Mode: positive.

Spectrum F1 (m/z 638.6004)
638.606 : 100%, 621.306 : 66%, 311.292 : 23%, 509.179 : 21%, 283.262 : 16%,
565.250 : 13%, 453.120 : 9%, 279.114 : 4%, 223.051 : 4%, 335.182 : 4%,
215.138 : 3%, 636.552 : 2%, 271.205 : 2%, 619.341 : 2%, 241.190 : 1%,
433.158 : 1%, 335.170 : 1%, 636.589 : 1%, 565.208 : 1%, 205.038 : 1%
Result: Ion formula probably C40H80NO4+. A better scan would help confirm this. RT 6.8 min.

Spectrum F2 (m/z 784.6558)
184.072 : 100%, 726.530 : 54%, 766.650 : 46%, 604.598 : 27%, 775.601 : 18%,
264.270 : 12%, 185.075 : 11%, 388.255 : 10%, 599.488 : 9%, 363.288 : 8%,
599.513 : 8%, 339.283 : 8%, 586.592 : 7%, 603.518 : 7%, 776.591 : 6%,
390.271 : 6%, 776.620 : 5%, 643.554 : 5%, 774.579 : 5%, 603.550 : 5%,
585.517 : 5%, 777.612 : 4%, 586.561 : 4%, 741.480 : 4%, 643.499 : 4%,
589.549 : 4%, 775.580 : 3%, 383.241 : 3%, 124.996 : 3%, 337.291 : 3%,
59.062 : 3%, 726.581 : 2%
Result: Neutral losses: H2O to 766.650, C6H12O6 to 604.598. No formula scored well. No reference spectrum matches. RT 6.9 min.

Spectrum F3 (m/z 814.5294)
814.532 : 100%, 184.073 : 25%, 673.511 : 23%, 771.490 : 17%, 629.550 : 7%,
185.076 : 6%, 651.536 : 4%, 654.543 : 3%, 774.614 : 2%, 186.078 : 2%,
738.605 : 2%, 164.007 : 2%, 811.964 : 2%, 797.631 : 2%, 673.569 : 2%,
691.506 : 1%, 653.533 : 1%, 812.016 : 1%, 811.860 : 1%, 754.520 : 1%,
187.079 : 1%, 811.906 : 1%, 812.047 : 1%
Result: Ion formula probably C45H78NNaO8P+. Likely class: Glycerophospholipids. RT 6.9 min.
Annotated peaks: m/z 651.536 C43H71O4+; m/z 771.490 C43H73NaO8P+ (C2H5N lost); m/z 814.532 C45H78NNaO8P+ (precursor)

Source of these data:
Method: positive ion mode
Run type: pooled QC
Title: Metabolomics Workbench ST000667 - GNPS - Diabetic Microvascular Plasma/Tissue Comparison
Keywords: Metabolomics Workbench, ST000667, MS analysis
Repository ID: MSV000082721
